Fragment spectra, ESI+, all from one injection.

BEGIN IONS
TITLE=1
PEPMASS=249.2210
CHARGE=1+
57.0703 39 C4H9+
81.0699 28 C6H9+
84.9598 55
93.0699 29 C7H9+
95.0855 47 C7H11+
125.9865 28
143.9967 28
167.1142 38
176.1200 31
249.2210 100 C17H29O+ precursor
END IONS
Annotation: The ion is C17H29O+. RT 7.1 min.

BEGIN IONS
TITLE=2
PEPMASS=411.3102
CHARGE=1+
69.0338 100 C4H5O+
69.0702 8 C5H9+
81.0701 8 C6H9+
83.0493 32 C5H7O+
83.0857 16 C6H11+
85.0284 9 C4H5O2+
95.0854 9 C7H11+
111.0442 18 C6H7O2+
129.0546 49 C6H9O3+
135.1168 9 C10H15+
END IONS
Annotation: Tentatively Sorbitan monooleate, CCCCCCCCC=CCCCCCCCC(=O)OCC(O)C1OCC(O)C1O or a related isomer (C24H44O6, [M+H-H2O]+). RT 7.1 min.
Ranked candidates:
  Sorbitan monooleate, CCCCCCCCC=CCCCCCCCC(=O)OCC(O)C1OCC(O)C1O as [M+H-H2O]+, p=0.42
  CCCCCCCCC=CCCCCCCCC(=O)OC1COC2C(O)COC12 as [M+H]+, p=0.22
  CCCCCCCCC=CCCCCCCCC(=O)OC(CO)C1OCC(O)C1O as [M+H-H2O]+, p=0.05
  other, p=0.31

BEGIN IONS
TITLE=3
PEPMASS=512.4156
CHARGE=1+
57.0704 25 C4H9+
71.0859 27 C5H11+
85.1013 15 C6H13+
89.0598 100 C4H9O2+
133.0859 45 C6H13O3+
177.1123 13 C8H17O4+
327.2013 6 C14H31O8+
END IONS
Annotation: Tentatively Dodecylheptaglycol, CCCCCCCCCCCCOCCOCCOCCOCCOCCOCCOCCO or a related isomer (C26H54O8, [M+NH4]+). Likely class: Organooxygen compounds. RT 7.1 min.
Ranked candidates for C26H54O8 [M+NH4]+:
  Dodecylheptaglycol, CCCCCCCCCCCCOCCOCCOCCOCCOCCOCCOCCO, p=0.53
  other, p=0.47

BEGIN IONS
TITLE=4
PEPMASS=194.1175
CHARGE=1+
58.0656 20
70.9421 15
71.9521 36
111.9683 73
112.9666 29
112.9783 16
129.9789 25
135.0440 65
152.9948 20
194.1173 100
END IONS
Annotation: C11H16NO2+; most likely C11H16NO2 as [M]+. No structure assigned. Much of the strong signal is not assigned to this ion. RT 7.2 min.

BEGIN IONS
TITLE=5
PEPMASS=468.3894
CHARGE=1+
57.0704 23 C4H9+
71.0859 24 C5H11+
73.0650 6 C4H9O+
85.1012 16 C6H13+
89.0597 100
133.0859 42
177.1120 10
257.2473 5 C16H33O2+
283.1747 8 C12H27O7+
451.3635 8 C24H51O7+
END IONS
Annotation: Tentatively Hexaethylene glycol monododecyl ether, CCCCCCCCCCCCOCCOCCOCCOCCOCCOCCO or a related isomer (C24H50O7, [M+NH4]+). Likely class: Organooxygen compounds. RT 7.2 min.
Ranked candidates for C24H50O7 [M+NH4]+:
  Hexaethylene glycol monododecyl ether, CCCCCCCCCCCCOCCOCCOCCOCCOCCOCCO, p=0.57
  other, p=0.43

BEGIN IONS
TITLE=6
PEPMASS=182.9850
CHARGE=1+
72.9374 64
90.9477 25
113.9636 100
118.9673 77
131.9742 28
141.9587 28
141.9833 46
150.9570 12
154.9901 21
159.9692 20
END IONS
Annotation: Likely inorganic or metal-containing ion. RT 7.2 min.

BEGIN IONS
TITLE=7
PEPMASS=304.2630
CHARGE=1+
91.0542 45 C7H7+
95.0854 30 C7H11+
107.0855 29 C8H11+
121.1011 38 C9H13+
199.0644 44
241.1109 100
259.1215 41
264.1276 28
287.2358 47 C20H31O+
304.2629 67 C20H34NO+ precursor
END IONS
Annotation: Tentative composition C20H34NO+. A better scan would help confirm this. RT 7.2 min.

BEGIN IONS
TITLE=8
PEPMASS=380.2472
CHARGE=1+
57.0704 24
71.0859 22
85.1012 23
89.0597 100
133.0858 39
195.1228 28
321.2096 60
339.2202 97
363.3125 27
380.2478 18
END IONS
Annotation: Low-mass fragments fit 133.0858 C6H13O3+, 89.0597 C4H9O2+, 85.1012 C6H13+, 71.0859 C5H11+, 57.0704 C4H9+. Possible markers: 133.0858 (polyethylene glycol unit), 89.0597 (polyethylene glycol unit). Tentative formulas, best first: C18H38NO5S+ (score 0.18, explains 66%). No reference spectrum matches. RT 7.2 min.

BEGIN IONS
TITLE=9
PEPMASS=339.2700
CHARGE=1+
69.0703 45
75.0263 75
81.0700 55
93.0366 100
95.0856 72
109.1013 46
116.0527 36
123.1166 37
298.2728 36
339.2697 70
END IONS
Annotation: Low-mass fragments fit 123.1166 C9H15+, 109.1013 C8H13+, 95.0856 C7H11+, 81.0700 C6H9+, 69.0703 C5H9+. No formula scored well. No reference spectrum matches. RT 7.2 min.

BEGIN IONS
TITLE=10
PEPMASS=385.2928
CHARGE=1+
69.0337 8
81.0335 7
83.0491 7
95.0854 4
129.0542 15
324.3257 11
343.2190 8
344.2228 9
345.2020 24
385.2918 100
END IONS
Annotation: Low-mass fragments fit 95.0854 C7H11+, 83.0491 C5H7O+, 81.0335 C5H5O+, 69.0337 C4H5O+. No formula scored well. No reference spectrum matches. RT 7.2 min.

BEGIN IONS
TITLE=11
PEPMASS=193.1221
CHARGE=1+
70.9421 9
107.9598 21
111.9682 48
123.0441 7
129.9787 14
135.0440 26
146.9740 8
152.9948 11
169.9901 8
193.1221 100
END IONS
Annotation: Tentative composition C12H17O2+. The call may need more than this one scan. RT 7.2 min.

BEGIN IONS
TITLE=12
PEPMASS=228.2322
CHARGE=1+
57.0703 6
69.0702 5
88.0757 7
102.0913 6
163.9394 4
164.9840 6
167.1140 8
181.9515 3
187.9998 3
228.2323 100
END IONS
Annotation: The ion is C14H30NO+. RT 7.2 min.

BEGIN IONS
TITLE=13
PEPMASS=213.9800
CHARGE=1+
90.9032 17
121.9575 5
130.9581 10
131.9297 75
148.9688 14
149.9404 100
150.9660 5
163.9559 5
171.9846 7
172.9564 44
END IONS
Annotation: Likely inorganic or metal-containing ion. RT 7.2 min.

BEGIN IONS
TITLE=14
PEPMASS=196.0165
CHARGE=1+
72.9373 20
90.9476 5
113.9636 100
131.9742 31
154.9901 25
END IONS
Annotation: Likely inorganic or metal-containing ion. RT 7.2 min.

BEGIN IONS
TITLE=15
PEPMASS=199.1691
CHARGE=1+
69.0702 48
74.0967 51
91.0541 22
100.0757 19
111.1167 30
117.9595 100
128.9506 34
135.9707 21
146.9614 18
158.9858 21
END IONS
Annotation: C12H23O2+; most likely C12H22O2 as [M+H]+. No structure assigned. Much of the strong signal is not assigned to this ion. RT 7.2 min.

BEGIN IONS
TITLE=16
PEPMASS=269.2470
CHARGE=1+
57.0704 31 C4H9+
69.0702 48 C5H9+
81.0700 55 C6H9+
83.0856 39 C6H11+
95.0855 56 C7H11+
97.1013 32 C7H13+
109.1011 33 C8H13+
135.1166 38 C10H15+
228.2320 100
269.2470 76 C17H33O2+ precursor
END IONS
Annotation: The ion is C17H33O2+. RT 7.2 min.

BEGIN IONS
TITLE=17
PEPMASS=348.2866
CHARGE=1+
57.0703 5 C4H9+
67.0545 8 C5H7+
69.0702 7 C5H9+
81.0701 18 C6H9+
95.0854 11 C7H11+
109.1008 6 C8H13+
135.1169 6 C10H15+
265.0924 5
316.7023 5
348.2882 100 C22H38NO2+ precursor
END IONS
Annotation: Tentative composition C22H38NO2+. RT 7.2 min.

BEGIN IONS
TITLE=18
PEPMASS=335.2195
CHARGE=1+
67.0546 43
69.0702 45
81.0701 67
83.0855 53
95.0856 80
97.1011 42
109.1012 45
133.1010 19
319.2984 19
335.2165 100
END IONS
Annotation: Low-mass fragments fit 133.1010 C10H13+, 109.1012 C8H13+, 97.1011 C7H13+, 95.0856 C7H11+, 83.0855 C6H11+, 81.0701 C6H9+, 69.0702 C5H9+, 67.0546 C5H7+. No formula scored well. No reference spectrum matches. RT 7.3 min.

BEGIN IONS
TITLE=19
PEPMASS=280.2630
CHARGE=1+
67.0545 48 C5H7+
69.0701 63 C5H9+
81.0700 97 C6H9+
83.0856 61 C6H11+
95.0855 100 C7H11+
97.1011 45 C7H13+
109.1011 69 C8H13+
245.2262 73 C18H29+
263.2366 82 C18H31O+
280.2630 72 C18H34NO+ precursor
END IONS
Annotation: The ion is C18H34NO+. Likely class: Fatty Acyls. RT 7.3 min.

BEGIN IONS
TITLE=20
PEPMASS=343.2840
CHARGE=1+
57.0703 55 C4H9+
67.0545 53 C5H7+
71.0859 58 C5H11+
81.0701 86 C6H9+
83.0856 50 C6H11+
95.0856 100 C7H11+
97.1012 49 C7H13+
109.1012 48 C8H13+
121.1012 45 C9H13+
135.1165 47 C10H15+
END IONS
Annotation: Tentatively Eicosanedioic acid, O=C(O)CCCCCCCCCCCCCCCCCCC(=O)O or a related isomer (C20H38O4, [M+H]+). RT 7.3 min.
Ranked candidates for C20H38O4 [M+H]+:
  Eicosanedioic acid, O=C(O)CCCCCCCCCCCCCCCCCCC(=O)O, p=0.42
  other, p=0.58

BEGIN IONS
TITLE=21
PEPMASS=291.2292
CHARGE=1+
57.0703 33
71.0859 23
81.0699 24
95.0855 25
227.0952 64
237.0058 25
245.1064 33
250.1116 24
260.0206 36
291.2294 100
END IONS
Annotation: The ion is C17H32NaO2+. This ion alone may not settle the call. RT 7.3 min.

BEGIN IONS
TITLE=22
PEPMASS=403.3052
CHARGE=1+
57.0704 64 C4H9+
69.0338 100 C4H5O+
71.0858 56 C5H11+
83.0492 63 C5H7O+
83.0856 30 C6H11+
85.0285 31 C4H5O2+
85.1012 34 C6H13+
95.0855 51 C7H11+
111.0440 55 C6H7O2+
129.0545 89 C6H9O3+
END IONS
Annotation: Tentatively Span 40, CCCCCCCCCCCCCCCC(=O)OCC(O)C1OCC(O)C1O or a related isomer (C22H42O6, [M+H]+). Likely class: Fatty Acyls. RT 7.3 min.
Ranked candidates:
  Span 40, CCCCCCCCCCCCCCCC(=O)OCC(O)C1OCC(O)C1O as [M+H]+, p=0.66
  CCCCCCCCCCCCCCCC(=O)OC(C(O)CO)C(O)C(O)CO as [M+H-H2O]+, p=0.07
  CCCCCCCCCCCCCCCC(=O)OC(CO)C(O)C(O)C(O)CO as [M+H-H2O]+, p=0.06
  2,3,4,5,6-pentahydroxyhexyl hexadecanoate, CCCCCCCCCCCCCCCC(=O)OCC(O)C(O)C(O)C(O)CO as [M+H-H2O]+, p=0.05
  CCCCCCCCCCCCCCCC(=O)OC(CO)C1OCC(O)C1O as [M+H]+, p=0.04
  other, p=0.12

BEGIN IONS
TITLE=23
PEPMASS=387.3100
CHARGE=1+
57.0339 91 C3H5O+
57.0703 56 C4H9+
71.0858 50 C5H11+
75.0443 100 C3H7O2+
81.0700 31 C6H9+
83.0856 30 C6H11+
85.1013 30 C6H13+
95.0854 50 C7H11+
109.1012 28 C8H13+
131.0702 26 C6H11O3+
END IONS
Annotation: C22H43O5+; most likely C22H42O5 as [M+H]+. No structure assigned. Likely class: Glycerolipids. RT 7.3 min.

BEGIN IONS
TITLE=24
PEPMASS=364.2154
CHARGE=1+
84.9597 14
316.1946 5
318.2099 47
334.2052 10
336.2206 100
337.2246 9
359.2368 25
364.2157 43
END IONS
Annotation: Losses from the precursor: CO to 336.2206, CH2O to 334.2052, CH2O2 to 318.2099. Tentative formulas, best first: C17H34NO5S+ (score 0.77, explains 56%). Top candidate: [M+H]+ of C17H33NO5S. Assuming C17H34NO5S+: peaks explained: 336.2206 C16H34NO4S+, 334.2052 C16H32NO4S+, 318.2099 C16H32NO3S+, 316.1946 C16H30NO3S+. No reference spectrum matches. RT 7.3 min.

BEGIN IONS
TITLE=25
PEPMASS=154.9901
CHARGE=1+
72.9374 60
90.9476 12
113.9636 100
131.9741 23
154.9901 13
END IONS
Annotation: Likely inorganic or metal-containing ion. RT 7.3 min.

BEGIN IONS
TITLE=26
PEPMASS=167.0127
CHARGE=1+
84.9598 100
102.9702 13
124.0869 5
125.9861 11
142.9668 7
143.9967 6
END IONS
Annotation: Likely inorganic or metal-containing ion. RT 7.3 min.

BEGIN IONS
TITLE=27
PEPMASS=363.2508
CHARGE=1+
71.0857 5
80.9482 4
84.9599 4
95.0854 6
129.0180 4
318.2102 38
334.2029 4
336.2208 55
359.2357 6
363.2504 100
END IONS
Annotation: Low-mass fragments fit 95.0854 C7H11+, 71.0857 C5H11+. No formula scored well. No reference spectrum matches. RT 7.4 min.

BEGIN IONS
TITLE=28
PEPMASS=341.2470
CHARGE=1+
67.0545 30 C5H7+
69.0702 30 C5H9+
81.0700 52 C6H9+
93.0365 31
93.0698 31 C7H9+
95.0855 36 C7H11+
109.1013 27 C8H13+
171.1167 29 C13H15+
298.2747 40
341.2472 100 C23H33O2+ precursor
END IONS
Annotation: Tentative composition C23H33O2+. RT 7.4 min.

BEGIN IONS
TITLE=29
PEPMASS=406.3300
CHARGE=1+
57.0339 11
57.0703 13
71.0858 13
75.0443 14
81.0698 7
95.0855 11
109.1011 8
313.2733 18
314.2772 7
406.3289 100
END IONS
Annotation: Low-mass fragments fit 109.1011 C8H13+, 95.0855 C7H11+, 81.0698 C6H9+, 75.0443 C3H7O2+, 71.0858 C5H11+, 57.0703 C4H9+, 57.0339 C3H5O+. Tentative formulas, best first: C25H44NO3+ (score 0.49, explains 85%). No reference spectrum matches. RT 7.4 min.

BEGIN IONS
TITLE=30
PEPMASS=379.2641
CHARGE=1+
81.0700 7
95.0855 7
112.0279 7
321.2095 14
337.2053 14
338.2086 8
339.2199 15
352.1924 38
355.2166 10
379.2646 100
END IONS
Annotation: Low-mass fragments fit 95.0855 C7H11+, 81.0700 C6H9+. No formula scored well. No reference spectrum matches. RT 7.4 min.

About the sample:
Source: Mus musculus
MS platform: Q Exactive
Study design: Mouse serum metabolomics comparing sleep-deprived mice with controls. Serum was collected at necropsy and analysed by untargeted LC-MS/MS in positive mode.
Material: serum
Method: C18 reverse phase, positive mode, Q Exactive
Treatment: sleep deprivation
Extract: methanol-water (4:1)
Strain: C57BL/6N
Dataset: ONR Primary - plasma
Repository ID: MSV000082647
